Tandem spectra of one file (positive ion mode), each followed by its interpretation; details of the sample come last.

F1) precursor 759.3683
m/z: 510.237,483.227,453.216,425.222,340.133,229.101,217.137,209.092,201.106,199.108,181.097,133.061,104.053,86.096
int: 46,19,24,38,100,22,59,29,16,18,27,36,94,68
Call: Ion formula probably C32H55N8O11S+. Eluted at 2.2 min.
Structure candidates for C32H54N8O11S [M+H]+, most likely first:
CSCCC(NC(=O)C1CCCN1C(=O)C(N)CCC(=O)O)C(=O)NC(CC(C)C)C(=O)NCC(=O)NC(C(=O)NC(CC(N)=O)C(=O)O)C(C)C (in silico): 0.16
not listed: 0.84
Annotated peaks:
m/z 217.137 C10H21N2OS+
m/z 133.061 C4H9N2O3+
m/z 104.053 C4H10NS+
m/z 86.096 C5H12N+

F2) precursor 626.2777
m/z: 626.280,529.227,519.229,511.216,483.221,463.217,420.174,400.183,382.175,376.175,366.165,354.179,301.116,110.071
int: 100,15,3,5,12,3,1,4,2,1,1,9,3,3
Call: [M+Na]+ of C29H41N5O9; a weak lead is beta-casochemotide-1, CC(C)C(NC(=O)C1CCCN1C(=O)C(N)Cc1ccc(O)cc1)C(=O)NC(CCC(=O)O)C(=O)N1CCCC1C(=O)O or something close to it. Likely class: Polypeptides. Eluted at 2.1 min.
Structure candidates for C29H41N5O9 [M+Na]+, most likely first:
beta-casochemotide-1, CC(C)C(NC(=O)C1CCCN1C(=O)C(N)Cc1ccc(O)cc1)C(=O)NC(CCC(=O)O)C(=O)N1CCCC1C(=O)O: 0.67
not listed: 0.33
Annotated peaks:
m/z 626.280 precursor
m/z 529.227 C24H34N4NaO8+
m/z 511.216 C24H32N4NaO7+
m/z 483.221 C23H32N4NaO6+
m/z 366.165 C17H24N3O6+
m/z 301.116 C14H18N2NaO4+
m/z 110.071 C5H8N3+

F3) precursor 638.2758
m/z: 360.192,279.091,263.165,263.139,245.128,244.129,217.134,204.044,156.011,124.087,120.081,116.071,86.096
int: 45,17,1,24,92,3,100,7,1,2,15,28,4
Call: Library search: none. Formula candidates: C26H44N3O15+ 0.11. Fragments with one fitting formula: 120.081 C8H10N+, 116.071 C5H10NO2+. Eluted at 2.0 min.

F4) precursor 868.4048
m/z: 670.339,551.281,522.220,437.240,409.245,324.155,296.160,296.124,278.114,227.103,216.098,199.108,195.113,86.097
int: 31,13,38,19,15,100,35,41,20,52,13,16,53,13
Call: Ion C37H58N9O15+, likely [M+H]+ of C37H57N9O15; structure open. Eluted at 2.1 min.
Annotated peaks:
m/z 324.155 C15H22N3O5+
m/z 296.160 C14H22N3O4+
m/z 296.124 C13H18N3O5+
m/z 278.114 C13H16N3O4+
m/z 227.103 C10H15N2O4+
m/z 216.098 C8H14N3O4+
m/z 199.108 C9H15N2O3+
m/z 195.113 C10H15N2O2+
m/z 86.097 C5H12N+

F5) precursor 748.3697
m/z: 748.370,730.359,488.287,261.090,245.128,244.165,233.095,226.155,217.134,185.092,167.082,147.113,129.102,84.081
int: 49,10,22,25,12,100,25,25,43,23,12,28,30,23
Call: [M+H]+ of C35H53N7O9S; probably CSCCC(NC(=O)C(N)CCC(=O)O)C(=O)N1CCCC1C(=O)NC(Cc1ccccc1)C(=O)N1CCCC1C(=O)NC(CCCCN)C(=O)O or a near isomer. Likely class: Polypeptides. Eluted at 2.2 min.
Structure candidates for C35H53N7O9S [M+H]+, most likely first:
CSCCC(NC(=O)C(N)CCC(=O)O)C(=O)N1CCCC1C(=O)NC(Cc1ccccc1)C(=O)N1CCCC1C(=O)NC(CCCCN)C(=O)O: 0.78
not listed: 0.22
Annotated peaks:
m/z 748.370 precursor
m/z 730.359 C35H52N7O8S+
m/z 245.128 C14H17N2O2+
m/z 244.165 C11H22N3O3+
m/z 226.155 C11H20N3O2+
m/z 217.134 C13H17N2O+
m/z 185.092 C8H13N2O3+
m/z 167.082 C8H11N2O2+
m/z 147.113 C6H15N2O2+
m/z 129.102 C6H13N2O+
m/z 84.081 C5H10N+

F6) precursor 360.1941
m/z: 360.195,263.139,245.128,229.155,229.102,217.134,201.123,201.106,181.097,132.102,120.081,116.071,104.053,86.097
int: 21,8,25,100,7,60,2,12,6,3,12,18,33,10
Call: Ion C16H30N3O4S+, likely [M+H]+ of C16H29N3O4S; structure open. A better scan would help confirm this. Eluted at 2.2 min.
Structure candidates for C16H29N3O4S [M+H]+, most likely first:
Met-Pro-Leu, CSCCC(N)C(=O)N1CCCC1C(=O)NC(CC(C)C)C(=O)O: 0.14
Met-Pro-Ile, CCC(C)C(NC(=O)C1CCCN1C(=O)C(N)CCSC)C(=O)O: 0.12
not listed: 0.74
Annotated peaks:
m/z 360.195 precursor
m/z 263.139 C14H19N2O3+
m/z 245.128 C14H17N2O2+
m/z 229.155 C11H21N2O3+
m/z 217.134 C13H17N2O+
m/z 201.106 C9H17N2OS+
m/z 181.097 C9H13N2O2+
m/z 120.081 C8H10N+
m/z 116.071 C5H10NO2+
m/z 104.053 C4H10NS+
m/z 86.097 C5H12N+

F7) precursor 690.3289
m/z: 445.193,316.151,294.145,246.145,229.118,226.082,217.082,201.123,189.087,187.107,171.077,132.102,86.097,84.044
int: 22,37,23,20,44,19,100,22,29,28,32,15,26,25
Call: Ion formula probably C28H48N7O13+. Eluted at 2.0 min.
Annotated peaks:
m/z 294.145 C14H20N3O4+
m/z 229.118 C10H17N2O4+
m/z 226.082 C9H12N3O4+
m/z 217.082 C8H13N2O5+
m/z 201.123 C9H17N2O3+
m/z 189.087 C7H13N2O4+
m/z 187.107 C8H15N2O3+
m/z 171.077 C7H11N2O3+
m/z 132.102 C6H14NO2+
m/z 86.097 C5H12N+
m/z 84.044 C4H6NO+

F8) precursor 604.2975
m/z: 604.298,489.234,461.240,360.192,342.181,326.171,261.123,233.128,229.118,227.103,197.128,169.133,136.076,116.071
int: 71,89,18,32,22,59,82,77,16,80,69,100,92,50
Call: [M+H]+ of C29H41N5O9; probably beta-casochemotide-1, CC(C)C(NC(=O)C1CCCN1C(=O)C(N)Cc1ccc(O)cc1)C(=O)NC(CCC(=O)O)C(=O)N1CCCC1C(=O)O or a near isomer. Likely class: Polypeptides. Eluted at 2.1 min.
Structure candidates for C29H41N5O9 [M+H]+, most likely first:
beta-casochemotide-1, CC(C)C(NC(=O)C1CCCN1C(=O)C(N)Cc1ccc(O)cc1)C(=O)NC(CCC(=O)O)C(=O)N1CCCC1C(=O)O: 0.79
not listed: 0.21
Annotated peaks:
m/z 604.298 precursor
m/z 489.234 C24H33N4O7+
m/z 461.240 C23H33N4O6+
m/z 360.192 C19H26N3O4+
m/z 342.181 C19H24N3O3+
m/z 326.171 C15H24N3O5+
m/z 261.123 C14H17N2O3+
m/z 233.128 C13H17N2O2+
m/z 229.118 C10H17N2O4+
m/z 227.103 C10H15N2O4+
m/z 197.128 C10H17N2O2+
m/z 169.133 C9H17N2O+
m/z 136.076 C8H10NO+
m/z 116.071 C5H10NO2+

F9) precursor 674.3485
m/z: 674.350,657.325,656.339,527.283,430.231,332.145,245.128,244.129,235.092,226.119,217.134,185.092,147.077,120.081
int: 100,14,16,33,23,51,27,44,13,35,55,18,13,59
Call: Ion C30H49N7NaO9+, likely [M+Na]+ of C30H49N7O9; structure open. Likely class: Polypeptides. This ion alone may not settle the call. Eluted at 2.0 min.
Annotated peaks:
m/z 674.350 precursor
m/z 657.325 C30H46N6NaO9+
m/z 656.339 C30H47N7NaO8+
m/z 245.128 C14H17N2O2+
m/z 226.119 C10H16N3O3+
m/z 217.134 C13H17N2O+
m/z 185.092 C8H13N2O3+
m/z 147.077 C5H11N2O3+
m/z 120.081 C8H10N+

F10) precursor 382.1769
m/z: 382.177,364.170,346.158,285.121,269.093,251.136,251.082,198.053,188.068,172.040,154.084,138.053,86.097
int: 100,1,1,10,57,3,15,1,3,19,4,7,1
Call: Ion formula probably C16H29N3NaO4S+. This ion alone may not settle the call. Eluted at 2.1 min.
Annotated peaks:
m/z 382.177 precursor
m/z 269.093 C10H18N2NaO3S+
m/z 251.136 C11H20N2NaO3+
m/z 251.082 C10H16N2NaO2S+
m/z 188.068 C9H11NNaO2+
m/z 172.040 C5H11NNaO2S+
m/z 154.084 C6H13NNaO2+
m/z 138.053 C5H9NNaO2+

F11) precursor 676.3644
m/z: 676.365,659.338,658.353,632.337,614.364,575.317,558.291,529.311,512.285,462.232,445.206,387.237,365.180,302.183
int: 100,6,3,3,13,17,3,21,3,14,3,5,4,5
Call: [M+Na]+ of C30H51N7O9; a weak lead is CCC(C)C(NC(=O)C(N)CC(N)=O)C(=O)N1CCCC1C(=O)N1CCCC1C(=O)NC(CC(C)C)C(=O)NC(C(=O)O)C(C)O or something close to it. Likely class: Polypeptides. Eluted at 2.3 min.
Structure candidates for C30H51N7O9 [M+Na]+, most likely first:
CCC(C)C(NC(=O)C(N)CC(N)=O)C(=O)N1CCCC1C(=O)N1CCCC1C(=O)NC(CC(C)C)C(=O)NC(C(=O)O)C(C)O: 0.53
CC(C)CC(NC(=O)C1CCCN1C(=O)C1CCCN1C(=O)C(CC(C)C)NC(=O)C(N)CC(N)=O)C(=O)NC(C(=O)O)C(C)O: 0.07
not listed: 0.40
Annotated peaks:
m/z 676.365 precursor
m/z 659.338 C30H48N6NaO9+
m/z 658.353 C30H49N7NaO8+
m/z 632.337 C28H47N7NaO8+
m/z 614.364 C29H49N7NaO6+

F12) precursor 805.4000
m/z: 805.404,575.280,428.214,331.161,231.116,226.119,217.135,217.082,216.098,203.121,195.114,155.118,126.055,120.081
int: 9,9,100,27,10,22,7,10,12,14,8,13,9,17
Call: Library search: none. No formula scored well. Fragments with one fitting formula: 155.118 C8H15N2O+, 126.055 C6H8NO2+, 120.081 C8H10N+. Eluted at 2.2 min.

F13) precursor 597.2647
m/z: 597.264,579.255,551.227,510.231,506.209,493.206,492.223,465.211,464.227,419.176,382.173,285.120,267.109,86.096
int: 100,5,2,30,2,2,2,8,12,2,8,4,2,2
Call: [M+Na]+ of C27H38N6O8; a weak lead is NC(=O)CCC(NC(=O)C1CCCN1C(=O)C1CCCN1C(=O)C(N)Cc1ccccc1)C(=O)NC(CO)C(=O)O or something close to it. Eluted at 2.1 min.
Structure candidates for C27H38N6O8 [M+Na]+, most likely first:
NC(=O)CCC(NC(=O)C1CCCN1C(=O)C1CCCN1C(=O)C(N)Cc1ccccc1)C(=O)NC(CO)C(=O)O: 0.25
not listed: 0.75
Annotated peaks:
m/z 597.264 precursor
m/z 579.255 C27H36N6NaO7+
m/z 510.231 C24H33N5NaO6+
m/z 267.109 C11H15N4O4+
m/z 86.096 C5H12N+

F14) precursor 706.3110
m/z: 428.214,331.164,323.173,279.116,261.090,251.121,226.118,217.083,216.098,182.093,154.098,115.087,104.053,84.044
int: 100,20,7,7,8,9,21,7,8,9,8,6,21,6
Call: Ion formula probably C28H48N7O12S+. A better scan would help confirm this. Eluted at 2.1 min.
Annotated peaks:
m/z 331.164 C10H27N4O6S+
m/z 251.121 C13H19N2OS+
m/z 226.118 C10H16N3O3+
m/z 182.093 C8H12N3O2+
m/z 154.098 C7H12N3O+
m/z 115.087 C5H11N2O+
m/z 104.053 C4H10NS+
m/z 84.044 C4H6NO+

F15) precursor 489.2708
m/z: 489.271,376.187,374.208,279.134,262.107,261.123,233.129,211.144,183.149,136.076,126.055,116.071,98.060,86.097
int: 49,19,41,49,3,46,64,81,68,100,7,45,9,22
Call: [M+H]+ of C25H36N4O6; a weak lead is CC(C)CC(N)C(=O)N1CCCC1C(=O)NC(Cc1ccc(O)cc1)C(=O)N1CCCC1C(=O)O or something close to it. Likely class: Polypeptides. Eluted at 2.3 min.
Structure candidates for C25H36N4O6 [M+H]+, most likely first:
CC(C)CC(N)C(=O)N1CCCC1C(=O)NC(Cc1ccc(O)cc1)C(=O)N1CCCC1C(=O)O: 0.34
CCC(C)C(N)C(=O)N1CCCC1C(=O)NC(Cc1ccc(O)cc1)C(=O)N1CCCC1C(=O)O (in silico): 0.06
not listed: 0.60
Annotated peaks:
m/z 489.271 precursor
m/z 376.187 C19H26N3O5+
m/z 374.208 C20H28N3O4+
m/z 279.134 C14H19N2O4+
m/z 261.123 C14H17N2O3+
m/z 233.129 C13H17N2O2+
m/z 211.144 C11H19N2O2+
m/z 183.149 C10H19N2O+
m/z 136.076 C8H10NO+
m/z 126.055 C6H8NO2+
m/z 116.071 C5H10NO2+
m/z 98.060 C5H8NO+
m/z 86.097 C5H12N+

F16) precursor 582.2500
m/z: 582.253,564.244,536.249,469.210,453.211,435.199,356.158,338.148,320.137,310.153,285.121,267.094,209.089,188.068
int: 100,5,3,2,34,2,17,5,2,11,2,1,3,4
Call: [M+Na]+ of C27H37N5O8; probably CC(N)C(=O)N1CCCC1C(=O)NC(Cc1ccccc1)C(=O)N1CCCC1C(=O)NC(CCC(=O)O)C(=O)O or a near isomer. Eluted at 2.1 min.
Structure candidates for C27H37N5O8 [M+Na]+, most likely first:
CC(N)C(=O)N1CCCC1C(=O)NC(Cc1ccccc1)C(=O)N1CCCC1C(=O)NC(CCC(=O)O)C(=O)O: 0.74
not listed: 0.26
Annotated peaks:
m/z 582.253 precursor
m/z 564.244 C27H35N5NaO7+
m/z 536.249 C26H35N5NaO6+
m/z 453.211 C22H30N4NaO5+
m/z 356.158 C17H23N3NaO4+
m/z 338.148 C17H21N3NaO3+
m/z 310.153 C16H21N3NaO2+
m/z 285.121 C14H18N2NaO3+
m/z 209.089 C8H14N2NaO3+
m/z 188.068 C9H11NNaO2+

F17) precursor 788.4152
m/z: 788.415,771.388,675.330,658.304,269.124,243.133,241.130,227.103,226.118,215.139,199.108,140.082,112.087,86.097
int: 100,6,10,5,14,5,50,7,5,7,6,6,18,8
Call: Ion C33H58N9O13+, likely [M+H]+ of C33H57N9O13; structure open. Eluted at 2.1 min.
Structure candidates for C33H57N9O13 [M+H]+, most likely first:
CC(C)CC(NC(=O)C(CCC(=O)O)NC(=O)C(CCC(=O)O)NC(=O)C(CC(C)C)NC(=O)C(CCC(=O)O)NC(=O)C(N)CCCN=C(N)N)C(=O)O: 0.19
not listed: 0.81
Annotated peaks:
m/z 788.415 precursor
m/z 771.388 C33H55N8O13+
m/z 675.330 C27H47N8O12+
m/z 658.304 C27H44N7O12+
m/z 241.130 C10H17N4O3+
m/z 226.118 C10H16N3O3+
m/z 215.139 C10H19N2O3+
m/z 199.108 C9H15N2O3+
m/z 140.082 C6H10N3O+
m/z 112.087 C5H10N3+
m/z 86.097 C5H12N+

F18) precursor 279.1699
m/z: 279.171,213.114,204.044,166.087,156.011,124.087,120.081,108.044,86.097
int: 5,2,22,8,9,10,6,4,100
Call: [M+H]+ of C15H22N2O3; a weak lead is H-Leu-Phe-OH, CC(C)CC(N)C(=O)NC(Cc1ccccc1)C(=O)O or something close to it. Likely class: Carboxylic acids and derivatives. Eluted at 2.2 min.
Structure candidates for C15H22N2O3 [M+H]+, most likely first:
H-Ile-Phe, CCC(C)C(N)C(=O)NC(Cc1ccccc1)C(=O)O: 0.16
H-Leu-Phe-OH, CC(C)CC(N)C(=O)NC(Cc1ccccc1)C(=O)O: 0.12
not listed: 0.72
Annotated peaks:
m/z 279.171 precursor
m/z 166.087 C9H12NO2+
m/z 120.081 C8H10N+
m/z 108.044 C6H6NO+
m/z 86.097 C5H12N+

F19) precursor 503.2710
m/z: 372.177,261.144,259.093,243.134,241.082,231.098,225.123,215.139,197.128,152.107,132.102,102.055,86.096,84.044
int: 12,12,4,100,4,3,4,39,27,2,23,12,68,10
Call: [M+H]+ of C22H38N4O9; a weak lead is CC(C)CC(N)C(=O)NC(CCC(=O)O)C(=O)NC(CCC(=O)O)C(=O)NC(CC(C)C)C(=O)O or something close to it. Likely class: Polypeptides. Eluted at 2.2 min.
Structure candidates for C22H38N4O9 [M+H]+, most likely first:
CC(C)CC(N)C(=O)NC(CCC(=O)O)C(=O)NC(CCC(=O)O)C(=O)NC(CC(C)C)C(=O)O: 0.34
not listed: 0.66
Annotated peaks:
m/z 372.177 C16H26N3O7+
m/z 261.144 C11H21N2O5+
m/z 259.093 C10H15N2O6+
m/z 243.134 C11H19N2O4+
m/z 241.082 C10H13N2O5+
m/z 215.139 C10H19N2O3+
m/z 197.128 C10H17N2O2+
m/z 132.102 C6H14NO2+
m/z 102.055 C4H8NO2+
m/z 86.096 C5H12N+
m/z 84.044 C4H6NO+

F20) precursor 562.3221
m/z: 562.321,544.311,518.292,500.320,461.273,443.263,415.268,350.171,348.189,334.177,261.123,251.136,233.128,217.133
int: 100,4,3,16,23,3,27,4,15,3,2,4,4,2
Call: [M+Na]+ of C26H45N5O7; a weak lead is CCC(C)C(N)C(=O)N1CCCC1C(=O)N1CCCC1C(=O)NC(CC(C)C)C(=O)NC(C(=O)O)C(C)O or something close to it. Likely class: Polypeptides. Eluted at 2.2 min.
Structure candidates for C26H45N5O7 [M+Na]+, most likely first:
CCC(C)C(N)C(=O)N1CCCC1C(=O)N1CCCC1C(=O)NC(CC(C)C)C(=O)NC(C(=O)O)C(C)O: 0.26
CCC(C)C(N)C(=O)N1CCCC1C(=O)N1CCCC1C(=O)NC(C(=O)NC(C(=O)O)C(C)O)C(C)CC (in silico): 0.05
CC(C)CC(N)C(=O)N1CCCC1C(=O)N1CCCC1C(=O)NC(CC(C)C)C(=O)NC(C(=O)O)C(C)O (in silico): 0.03
CCC(C)C(NC(=O)C1CCCN1C(=O)C1CCCN1C(=O)C(N)CC(C)C)C(=O)NC(C(=O)O)C(C)O (in silico): 0.03
not listed: 0.63
Annotated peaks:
m/z 562.321 precursor
m/z 544.311 C26H43N5NaO6+
m/z 500.320 C25H43N5NaO4+
m/z 461.273 C22H38N4NaO5+
m/z 443.263 C22H36N4NaO4+
m/z 350.171 C17H24N3O5+
m/z 334.177 C17H24N3O4+
m/z 261.123 C14H17N2O3+
m/z 251.136 C11H20N2NaO3+
m/z 233.128 C13H17N2O2+
m/z 217.133 C13H17N2O+

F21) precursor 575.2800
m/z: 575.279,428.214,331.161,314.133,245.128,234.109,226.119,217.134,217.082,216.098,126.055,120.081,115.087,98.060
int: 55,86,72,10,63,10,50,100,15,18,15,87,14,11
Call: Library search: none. No formula scored well. Fragments with one fitting formula: 126.055 C6H8NO2+, 120.081 C8H10N+, 115.087 C5H11N2O+, 98.060 C5H8NO+. Eluted at 2.0 min.

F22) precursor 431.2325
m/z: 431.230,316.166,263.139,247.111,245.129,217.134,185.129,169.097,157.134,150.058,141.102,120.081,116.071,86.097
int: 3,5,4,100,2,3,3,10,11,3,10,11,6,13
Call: [M+H]+ of C19H34N4O5S; a weak lead is CCC(C)C(NC(=O)C(C)N)C(=O)N1CCCC1C(=O)NC(CCSC)C(=O)O or something close to it. Likely class: Polypeptides. Eluted at 2.2 min.
Structure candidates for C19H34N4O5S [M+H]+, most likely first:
CCC(C)C(NC(=O)C(C)N)C(=O)N1CCCC1C(=O)NC(CCSC)C(=O)O: 0.35
CSCCC(NC(=O)C1CCCN1C(=O)C(CC(C)C)NC(=O)C(C)N)C(=O)O: 0.18
not listed: 0.47
Annotated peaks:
m/z 431.230 precursor
m/z 316.166 C17H22N3O3+
m/z 247.111 C10H19N2O3S+
m/z 169.097 C8H13N2O2+
m/z 157.134 C8H17N2O+
m/z 141.102 C7H13N2O+
m/z 120.081 C8H10N+
m/z 116.071 C5H10NO2+
m/z 86.097 C5H12N+

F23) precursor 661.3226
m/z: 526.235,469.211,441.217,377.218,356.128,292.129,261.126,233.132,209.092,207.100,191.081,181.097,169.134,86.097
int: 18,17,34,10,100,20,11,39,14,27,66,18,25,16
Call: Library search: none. Formula candidates: C36H45N4O8+ 0.19. Fragments with one fitting formula: 169.134 C9H17N2O+, 86.097 C5H12N+. Eluted at 2.2 min.

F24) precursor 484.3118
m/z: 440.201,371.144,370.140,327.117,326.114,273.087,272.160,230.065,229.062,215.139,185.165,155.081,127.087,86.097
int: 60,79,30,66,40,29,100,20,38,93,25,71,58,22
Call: Ion C23H42N5O6+, likely [M+H]+ of C23H41N5O6; structure open. Likely class: Polypeptides. A better scan would help confirm this. Eluted at 2.2 min.
Structure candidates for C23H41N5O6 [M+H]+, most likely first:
CC(C)CC(NC(=O)C(N)C(C)C)C(=O)NCC(=O)N1CCCC1C(=O)NC(C(=O)O)C(C)C: 0.16
CCC(C)C(NC(=O)C(N)C(C)C)C(=O)NCC(=O)N1CCCC1C(=O)NC(C(=O)O)C(C)C (in silico): 0.03
not listed: 0.81
Annotated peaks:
m/z 272.160 C12H22N3O4+
m/z 230.065 C9H12NO6+
m/z 229.062 C12H9N2O3+
m/z 215.139 C10H19N2O3+
m/z 185.165 C10H21N2O+
m/z 155.081 C7H11N2O2+
m/z 127.087 C6H11N2O+
m/z 86.097 C5H12N+

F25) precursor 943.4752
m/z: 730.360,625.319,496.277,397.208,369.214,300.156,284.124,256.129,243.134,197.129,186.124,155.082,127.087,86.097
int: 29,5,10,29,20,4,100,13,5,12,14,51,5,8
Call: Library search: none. No formula scored well. Fragments with one fitting formula: 155.082 C7H11N2O2+, 86.097 C5H12N+. Eluted at 2.1 min.

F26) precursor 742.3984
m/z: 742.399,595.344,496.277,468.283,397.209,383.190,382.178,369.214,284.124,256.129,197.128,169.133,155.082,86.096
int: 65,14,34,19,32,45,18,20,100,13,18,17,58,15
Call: [M+H]+ of C33H55N7O12; a weak lead is CCC(C)C(NC(=O)C(CCC(=O)O)NC(=O)CNC(=O)C1CCCN1C(=O)C(N)C(C)C)C(=O)NC(C(=O)NC(CCC(=O)O)C(=O)O)C(C)C or something close to it. Eluted at 2.1 min.
Structure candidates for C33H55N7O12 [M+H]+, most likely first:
CCC(C)C(NC(=O)C(CCC(=O)O)NC(=O)CNC(=O)C1CCCN1C(=O)C(N)C(C)C)C(=O)NC(C(=O)NC(CCC(=O)O)C(=O)O)C(C)C: 0.55
CC(C)CC(NC(=O)C(CCC(=O)O)NC(=O)CNC(=O)C1CCCN1C(=O)C(N)C(C)C)C(=O)NC(C(=O)NC(CCC(=O)O)C(=O)O)C(C)C (in silico): 0.03
not listed: 0.42
Annotated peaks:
m/z 742.399 precursor
m/z 468.283 C22H38N5O6+
m/z 369.214 C17H29N4O5+
m/z 284.124 C12H18N3O5+
m/z 256.129 C11H18N3O4+
m/z 197.128 C10H17N2O2+
m/z 169.133 C9H17N2O+
m/z 155.082 C7H11N2O2+
m/z 86.096 C5H12N+

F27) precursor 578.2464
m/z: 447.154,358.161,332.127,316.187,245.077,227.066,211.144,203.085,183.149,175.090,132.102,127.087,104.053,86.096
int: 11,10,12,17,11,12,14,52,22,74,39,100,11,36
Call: Ion C23H40N5O10S+, likely [M+H]+ of C23H39N5O10S; structure open. A better scan would help confirm this. Eluted at 2.1 min.
Annotated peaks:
m/z 447.154 C17H27N4O8S+
m/z 358.161 C15H24N3O7+
m/z 332.127 C13H22N3O5S+
m/z 316.187 C14H26N3O5+
m/z 245.077 C9H13N2O6+
m/z 227.066 C9H11N2O5+
m/z 211.144 C11H19N2O2+
m/z 183.149 C10H19N2O+
m/z 175.090 C7H15N2OS+
m/z 132.102 C6H14NO2+
m/z 127.087 C6H11N2O+
m/z 104.053 C4H10NS+
m/z 86.096 C5H12N+

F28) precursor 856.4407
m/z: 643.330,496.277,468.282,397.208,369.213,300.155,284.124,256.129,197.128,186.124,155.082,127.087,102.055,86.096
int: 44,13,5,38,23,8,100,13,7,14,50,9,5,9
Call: Ion C37H62N9O14+, likely [M+H]+ of C37H61N9O14; structure open. Likely class: Carboxylic acids and derivatives. Eluted at 2.2 min.
Annotated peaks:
m/z 300.155 C13H22N3O5+
m/z 284.124 C12H18N3O5+
m/z 256.129 C11H18N3O4+
m/z 197.128 C10H17N2O2+
m/z 186.124 C8H16N3O2+
m/z 155.082 C7H11N2O2+
m/z 127.087 C6H11N2O+
m/z 102.055 C4H8NO2+
m/z 86.096 C5H12N+

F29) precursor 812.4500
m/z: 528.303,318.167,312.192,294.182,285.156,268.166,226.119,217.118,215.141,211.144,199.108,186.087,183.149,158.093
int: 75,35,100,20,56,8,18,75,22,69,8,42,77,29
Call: Ion formula probably C36H62N9O12+. Eluted at 2.1 min.
Annotated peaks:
m/z 312.192 C15H26N3O4+
m/z 294.182 C15H24N3O3+
m/z 268.166 C13H22N3O3+
m/z 226.119 C10H16N3O3+
m/z 217.118 C9H17N2O4+
m/z 211.144 C11H19N2O2+
m/z 199.108 C9H15N2O3+
m/z 186.087 C7H12N3O3+
m/z 183.149 C10H19N2O+
m/z 158.093 C6H12N3O2+

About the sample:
Organisms in the study include: Pseudomonas, Bacillus
Instrument: Q Exactive
Study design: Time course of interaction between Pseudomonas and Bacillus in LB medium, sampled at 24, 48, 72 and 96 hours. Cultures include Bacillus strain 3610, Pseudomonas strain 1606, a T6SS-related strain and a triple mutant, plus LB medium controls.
Sample: time: 24 hours; medium: LB
Project: Pseud Bac timecourse
